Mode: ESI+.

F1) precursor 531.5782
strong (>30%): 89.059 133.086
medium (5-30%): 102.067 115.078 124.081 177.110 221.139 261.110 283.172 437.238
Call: Low-mass fragments fit 89.059 C4H9O2+. Often a marker: 89.059 (polyethylene glycol unit); isomers are possible. RT 4.1 min.

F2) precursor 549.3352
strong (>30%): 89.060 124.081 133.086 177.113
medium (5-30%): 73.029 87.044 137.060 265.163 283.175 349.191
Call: Low-mass fragments fit 89.060 C4H9O2+, 87.044 C4H7O2+, 73.029 C3H5O2+. Often a marker: 89.060 (polyethylene glycol unit); isomers are possible. RT 4.1 min.

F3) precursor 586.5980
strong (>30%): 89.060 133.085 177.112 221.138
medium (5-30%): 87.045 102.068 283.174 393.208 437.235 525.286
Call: Low-mass fragments fit 89.060 C4H9O2+, 87.045 C4H7O2+. Often a marker: 89.060 (polyethylene glycol unit); isomers are possible. RT 4.1 min.

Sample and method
Source: Homo sapiens
Acquired on: maXis
Sample metadata: clinical group: transplant recipients, chronic illness; time: clinic visit; treatment: immunosuppressant therapy after organ transplant; side: Right; extract: methanol 100%; method: reverse phase C18, ESI positive, maXis Impact HD; material: face skin swab
Study: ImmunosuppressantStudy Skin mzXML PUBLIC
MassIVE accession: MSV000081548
